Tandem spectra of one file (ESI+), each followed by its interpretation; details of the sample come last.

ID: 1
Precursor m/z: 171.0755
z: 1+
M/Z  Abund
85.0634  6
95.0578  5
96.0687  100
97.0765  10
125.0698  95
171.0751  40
[M+H]+ of C7H10N2O3; a weak lead is 1-methyl-5-imidazolelactic acid, Cn1cncc1CC(O)C(=O)O or something close to it. Class: Azoles. Estimated probability 0.51. It comes off at 1769 s.
Annotated peaks: 97.0765 = C5H9N2+; 125.0698 = C6H9N2O+; 171.0751 = C7H11N2O3+ precursor
Possible structures for C7H10N2O3 [M+H]+ (probability): 1-methyl-5-imidazolelactic acid, Cn1cncc1CC(O)C(=O)O, p=0.34; 2-hydroxy-3-(1-methylimidazol-4-yl)propanoic acid, Cn1cnc(CC(O)C(=O)O)c1, p=0.07; something else, p=0.59

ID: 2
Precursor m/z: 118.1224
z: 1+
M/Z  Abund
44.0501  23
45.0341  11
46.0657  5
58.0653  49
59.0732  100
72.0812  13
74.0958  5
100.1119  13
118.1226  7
Likely N,N-Diethylethanolamine, CCN(CC)CCO (C6H15NO, [M+H]+). Class: Organonitrogen compounds. Estimated probability 0.80. It comes off at 1777 s.
Annotated peaks: 44.0501 = C2H6N+; 45.0341 = C2H5O+; 46.0657 = C2H8N+; 58.0653 = C3H8N+; 72.0812 = C4H10N+; 74.0958 = C4H12N+; 100.1119 = C6H14N+; 118.1226 = C6H16NO+ precursor
Possible structures for C6H15NO [M+H]+ (probability): N,N-Diethylethanolamine, CCN(CC)CCO, p=0.80; something else, p=0.20

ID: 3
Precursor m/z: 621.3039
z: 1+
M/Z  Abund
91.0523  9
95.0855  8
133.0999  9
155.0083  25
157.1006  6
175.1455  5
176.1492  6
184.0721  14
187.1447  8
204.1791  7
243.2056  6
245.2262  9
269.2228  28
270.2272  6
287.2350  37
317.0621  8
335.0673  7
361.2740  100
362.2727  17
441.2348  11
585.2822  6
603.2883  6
Probably LPI 20:4, C29H49O12P, as [M+H]+. Estimated probability 0.84. It comes off at 1765 s.
Annotated peaks: 95.0855 = C7H11+; 133.0999 = C10H13+; 157.1006 = C12H13+; 184.0721 = C9H12O4+•; 245.2262 = C18H29+; 287.2350 = C20H31O+; 317.0621 = C9H18O10P+; 335.0673 = C16H16O6P+; 361.2740 = C23H37O3+; 585.2822 = C29H46O10P+; 603.2883 = C29H48O11P+

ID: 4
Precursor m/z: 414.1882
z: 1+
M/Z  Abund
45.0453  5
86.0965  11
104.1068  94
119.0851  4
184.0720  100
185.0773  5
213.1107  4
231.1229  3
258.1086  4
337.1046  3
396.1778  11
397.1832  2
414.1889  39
Tentatively the lipid LPC 8:1;O2 (C16H32NO9P, [M+H]+). Estimated probability 0.93. It comes off at 1708 s.
Annotated peaks: 86.0965 = C5H12N+; 104.1068 = C5H14NO+; 119.0851 = C9H11+; 184.0720 = C5H15NO4P+; 213.1107 = C11H17O4+; 396.1778 = C16H31NO8P+; 414.1889 = C16H33NO9P+ precursor

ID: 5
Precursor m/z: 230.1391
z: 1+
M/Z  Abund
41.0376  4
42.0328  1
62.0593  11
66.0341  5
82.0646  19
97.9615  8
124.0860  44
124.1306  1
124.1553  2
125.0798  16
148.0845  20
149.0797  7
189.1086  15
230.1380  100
Ion formula C12H16N5+; adduct and structure open. Class: Diazines. This scan alone may not settle the call. Estimated probability 0.91. It comes off at 1720 s.
Annotated peaks: 41.0376 = C3H5+; 66.0341 = C4H4N+; 82.0646 = C5H8N+; 124.0860 = C6H10N3+; 230.1380 = C12H16N5+ precursor

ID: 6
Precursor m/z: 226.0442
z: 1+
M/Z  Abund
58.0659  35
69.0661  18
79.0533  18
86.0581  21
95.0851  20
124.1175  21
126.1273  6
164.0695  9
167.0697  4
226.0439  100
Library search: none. No formula scored well. It comes off at 1718 s.

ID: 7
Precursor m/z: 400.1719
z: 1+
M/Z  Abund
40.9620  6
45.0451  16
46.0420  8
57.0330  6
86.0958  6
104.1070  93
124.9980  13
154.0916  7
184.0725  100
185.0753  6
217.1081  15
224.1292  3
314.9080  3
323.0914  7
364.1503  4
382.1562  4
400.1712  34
Tentatively the lipid LPC 7:1;O2 (C15H30NO9P, [M+H]+). Estimated probability 0.69. It comes off at 1763 s.
Annotated peaks: 57.0330 = C3H5O+; 86.0958 = C5H12N+; 104.1070 = C5H14NO+; 184.0725 = C5H15NO4P+; 217.1081 = C10H17O5+; 400.1712 = C15H31NO9P+ precursor

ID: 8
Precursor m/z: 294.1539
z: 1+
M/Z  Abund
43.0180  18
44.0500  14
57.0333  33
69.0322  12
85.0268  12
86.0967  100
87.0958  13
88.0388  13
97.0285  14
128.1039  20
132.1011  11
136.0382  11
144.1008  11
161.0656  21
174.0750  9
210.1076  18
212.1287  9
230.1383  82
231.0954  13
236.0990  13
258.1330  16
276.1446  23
[M+H]+ of C12H23NO7; a weak lead is CC(C)(C)C(N)C(=O)OCC(=O)C(O)C(O)C(O)CO or something close to it. Estimated probability 0.55. It comes off at 1734 s.
Annotated peaks: 43.0180 = C2H3O+; 44.0500 = C2H6N+; 57.0333 = C3H5O+; 69.0322 = C4H5O+; 86.0967 = C5H12N+; 88.0388 = C3H6NO2+; 97.0285 = C5H5O2+; 132.1011 = C6H14NO2+; 136.0382 = C7H6NO2+; 144.1008 = C7H14NO2+; 174.0750 = C7H12NO4+; 212.1287 = C11H18NO3+; 230.1383 = C11H20NO4+; 258.1330 = C12H20NO5+; 276.1446 = C12H22NO6+
Possible structures for C12H23NO7 [M+H]+ (probability): CC(C)CC(NCC(=O)C(O)C(O)C(O)CO)C(=O)O, p=0.06; CC(C)(C)C(N)C(=O)OCC(=O)C(O)C(O)C(O)CO, p=0.04; something else, p=0.90

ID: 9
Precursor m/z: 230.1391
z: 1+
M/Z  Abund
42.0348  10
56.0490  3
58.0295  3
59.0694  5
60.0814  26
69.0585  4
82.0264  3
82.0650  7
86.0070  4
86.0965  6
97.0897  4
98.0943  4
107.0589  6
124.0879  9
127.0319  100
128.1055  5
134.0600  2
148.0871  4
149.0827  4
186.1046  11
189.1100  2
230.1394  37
Best ion formula, uncertain: C12H16N5+. Much of the strong signal is not assigned to this ion. It comes off at 1789 s.

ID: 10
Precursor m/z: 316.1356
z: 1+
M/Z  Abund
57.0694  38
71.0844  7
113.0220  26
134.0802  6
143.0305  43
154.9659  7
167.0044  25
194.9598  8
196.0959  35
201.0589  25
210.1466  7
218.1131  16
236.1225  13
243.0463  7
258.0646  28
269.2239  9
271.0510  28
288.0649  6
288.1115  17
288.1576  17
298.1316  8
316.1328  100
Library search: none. No formula scored well. Low-mass fragments fit 134.0802 C5H12NO3+, 71.0844 C5H11+, 57.0694 C4H9+. It comes off at 1774 s.

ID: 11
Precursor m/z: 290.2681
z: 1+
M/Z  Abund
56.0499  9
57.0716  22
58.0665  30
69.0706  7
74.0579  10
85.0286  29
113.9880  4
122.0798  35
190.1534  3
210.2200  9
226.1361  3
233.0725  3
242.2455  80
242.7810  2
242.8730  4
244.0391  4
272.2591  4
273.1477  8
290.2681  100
Ion formula C16H36NO3+; adduct and structure open. This scan alone may not settle the call. It comes off at 1684 s.

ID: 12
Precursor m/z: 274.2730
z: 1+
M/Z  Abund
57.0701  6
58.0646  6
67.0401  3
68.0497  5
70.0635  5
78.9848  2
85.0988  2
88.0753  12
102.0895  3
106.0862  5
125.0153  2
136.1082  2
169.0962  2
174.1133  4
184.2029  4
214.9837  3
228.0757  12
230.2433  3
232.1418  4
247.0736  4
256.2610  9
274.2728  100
Ion formula C16H36NO2+; adduct and structure open. It comes off at 1781 s.

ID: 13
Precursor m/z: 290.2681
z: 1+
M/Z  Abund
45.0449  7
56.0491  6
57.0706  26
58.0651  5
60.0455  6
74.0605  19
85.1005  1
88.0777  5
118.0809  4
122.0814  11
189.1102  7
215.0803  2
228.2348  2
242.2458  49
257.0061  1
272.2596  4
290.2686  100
C16H36NO3+; most likely C16H35NO3 as [M+H]+. No structure assigned. Class: Organonitrogen compounds. Estimated probability 0.86. It comes off at 1760 s.
Annotated peaks: 56.0491 = C3H6N+; 57.0706 = C4H9+; 58.0651 = C3H8N+; 60.0455 = C2H6NO+; 74.0605 = C3H8NO+; 122.0814 = C4H12NO3+; 242.2458 = C15H32NO+; 272.2596 = C16H34NO2+; 290.2686 = C16H36NO3+ precursor
Possible structures for C16H35NO3 [M+H]+ (probability): N,N-bis(2-hydroxyethyl)dodecan-1-amine oxide, CCCCCCCCCCCC[N+]([O-])(CCO)CCO, p=0.49; something else, p=0.51

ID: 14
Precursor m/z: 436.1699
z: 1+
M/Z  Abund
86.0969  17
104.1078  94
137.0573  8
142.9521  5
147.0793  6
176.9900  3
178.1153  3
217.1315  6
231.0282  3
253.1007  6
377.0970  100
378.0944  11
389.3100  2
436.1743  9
Tentatively the lipid LPC 8:1;O2 (C16H32NO9P, [M+Na]+). Estimated probability 0.83. It comes off at 1687 s.
Annotated peaks: 86.0969 = C5H12N+; 104.1078 = C5H14NO+; 137.0573 = C6H10NaO2+; 142.9521 = C4O4P+; 147.0793 = C10H11O+; 377.0970 = C13H23NaO9P+; 378.0944 = C12H22NNaO9P+; 436.1743 = C16H32NNaO9P+ precursor

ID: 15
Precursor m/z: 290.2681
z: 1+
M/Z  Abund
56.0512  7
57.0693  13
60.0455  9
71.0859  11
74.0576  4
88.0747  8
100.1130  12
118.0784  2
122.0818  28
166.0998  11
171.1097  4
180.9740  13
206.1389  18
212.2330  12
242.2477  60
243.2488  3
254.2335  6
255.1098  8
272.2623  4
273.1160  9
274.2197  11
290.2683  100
Best ion formula, uncertain: C16H36NO3+. Estimated probability 0.89. It comes off at 1726 s.
Annotated peaks: 57.0693 = C4H9+; 60.0455 = C2H6NO+; 71.0859 = C5H11+; 88.0747 = C4H10NO+; 100.1130 = C6H14N+; 122.0818 = C4H12NO3+; 242.2477 = C15H32NO+; 290.2683 = C16H36NO3+ precursor

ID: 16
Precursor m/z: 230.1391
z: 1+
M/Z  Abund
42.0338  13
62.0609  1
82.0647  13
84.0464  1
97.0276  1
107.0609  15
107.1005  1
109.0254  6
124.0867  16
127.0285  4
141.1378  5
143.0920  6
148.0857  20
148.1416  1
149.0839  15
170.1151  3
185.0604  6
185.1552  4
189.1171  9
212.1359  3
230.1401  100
Best ion formula, uncertain: C12H16N5+. Class: Diazines. This scan alone may not settle the call. Estimated probability 0.87. It comes off at 1754 s.
Annotated peaks: 42.0338 = C2H4N+; 82.0647 = C5H8N+; 107.0609 = C6H7N2+; 124.0867 = C6H10N3+; 148.0857 = C8H10N3+; 230.1401 = C12H16N5+ precursor

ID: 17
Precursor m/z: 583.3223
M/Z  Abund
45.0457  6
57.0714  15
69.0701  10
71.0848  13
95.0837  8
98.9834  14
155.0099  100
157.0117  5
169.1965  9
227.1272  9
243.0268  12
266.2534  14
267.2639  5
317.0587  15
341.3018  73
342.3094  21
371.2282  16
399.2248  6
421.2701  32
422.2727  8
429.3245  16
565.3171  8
Probably LPI 18:0, C27H53O12P, as [M+H-H2O]+. Estimated probability 0.78. It comes off at 1753 s.
Annotated peaks: 69.0701 = C5H9+; 71.0848 = C5H11+; 98.9834 = H4O4P+; 155.0099 = C3H8O5P+; 227.1272 = C12H19O4+; 421.2701 = C21H42O6P+; 565.3171 = C27H50O10P+

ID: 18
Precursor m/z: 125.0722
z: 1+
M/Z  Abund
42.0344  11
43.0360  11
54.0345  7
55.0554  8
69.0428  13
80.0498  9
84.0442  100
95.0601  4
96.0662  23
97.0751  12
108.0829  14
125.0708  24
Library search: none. No formula scored well. Low-mass fragments fit 84.0442 C4H6NO+, 80.0498 C5H6N+, 55.0554 C4H7+, 54.0345 C3H4N+, 42.0344 C2H4N+. It comes off at 1757 s.

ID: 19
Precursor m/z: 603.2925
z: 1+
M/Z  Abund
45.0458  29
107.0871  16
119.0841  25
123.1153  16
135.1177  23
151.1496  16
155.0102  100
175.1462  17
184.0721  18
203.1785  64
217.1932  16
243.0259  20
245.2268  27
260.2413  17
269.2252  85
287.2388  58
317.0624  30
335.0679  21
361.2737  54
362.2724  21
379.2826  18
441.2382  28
Probably LPI 20:4, C29H49O12P, as [M+H-H2O]+. Estimated probability 0.75. It comes off at 1745 s.
Annotated peaks: 135.1177 = C10H15+; 155.0102 = C3H8O5P+; 184.0721 = C9H12O4+•; 203.1785 = C15H23+; 243.0259 = C6H12O8P+; 245.2268 = C18H29+; 269.2252 = C20H29+; 287.2388 = C20H31O+; 317.0624 = C9H18O10P+; 361.2737 = C23H37O3+; 379.2826 = C23H39O4+; 441.2382 = C23H38O6P+

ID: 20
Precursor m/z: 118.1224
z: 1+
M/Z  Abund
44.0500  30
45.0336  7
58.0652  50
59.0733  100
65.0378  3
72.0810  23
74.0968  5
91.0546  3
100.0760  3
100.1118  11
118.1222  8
Likely N,N-Diethylethanolamine, CCN(CC)CCO (C6H15NO, [M+H]+). Class: Organonitrogen compounds. Estimated probability 0.80. It comes off at 1707 s.
Annotated peaks: 44.0500 = C2H6N+; 45.0336 = C2H5O+; 58.0652 = C3H8N+; 72.0810 = C4H10N+; 74.0968 = C4H12N+; 100.1118 = C6H14N+; 118.1222 = C6H16NO+ precursor
Possible structures for C6H15NO [M+H]+ (probability): N,N-Diethylethanolamine, CCN(CC)CCO, p=0.80; something else, p=0.20

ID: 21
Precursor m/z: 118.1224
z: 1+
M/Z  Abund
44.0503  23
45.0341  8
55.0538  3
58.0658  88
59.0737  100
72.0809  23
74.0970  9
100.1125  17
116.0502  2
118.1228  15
Likely N,N-Diethylethanolamine, CCN(CC)CCO (C6H15NO, [M+H]+). Class: Organonitrogen compounds. Estimated probability 0.80. It comes off at 1744 s.
Annotated peaks: 44.0503 = C2H6N+; 45.0341 = C2H5O+; 58.0658 = C3H8N+; 72.0809 = C4H10N+; 74.0970 = C4H12N+; 100.1125 = C6H14N+; 118.1228 = C6H16NO+ precursor
Possible structures for C6H15NO [M+H]+ (probability): N,N-Diethylethanolamine, CCN(CC)CCO, p=0.80; something else, p=0.20

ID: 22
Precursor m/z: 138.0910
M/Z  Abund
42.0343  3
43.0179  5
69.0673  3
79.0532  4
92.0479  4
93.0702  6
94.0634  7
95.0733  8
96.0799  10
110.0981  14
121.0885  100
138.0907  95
C8H12NO+; most likely C8H11NO as [M+H]+. No structure assigned. Estimated probability 0.74. It comes off at 1751 s.
Annotated peaks: 43.0179 = C2H3O+; 93.0702 = C7H9+; 96.0799 = C6H10N+; 121.0885 = C8H11N+•; 138.0907 = C8H12NO+ precursor
Possible structures (probability): 2,4,6-Trimethylpyridine 1-oxide, Cc1cc(C)[n+]([O-])c(C)c1 as [M+H]+, p=0.25; 1-hydroxy-2,4,5-trimethylpyridin-1-ium, Cc1cc(C)[n+](O)cc1C as [M]+, p=0.13; 1-hydroxy-2,3,6-trimethylpyridin-1-ium, Cc1ccc(C)[n+](O)c1C as [M]+, p=0.09; 1-hydroxy-2,3,4-trimethylpyridin-1-ium, Cc1cc[n+](O)c(C)c1C as [M]+, p=0.07; 2,3,5-trimethyl-1-oxidopyridin-1-ium, Cc1cc(C)c(C)[n+]([O-])c1 as [M+H]+, p=0.04; something else, p=0.42

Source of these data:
Sample origin: Homo sapiens
Mass spectrometer: 6545 Q-TOF LC/MS
Data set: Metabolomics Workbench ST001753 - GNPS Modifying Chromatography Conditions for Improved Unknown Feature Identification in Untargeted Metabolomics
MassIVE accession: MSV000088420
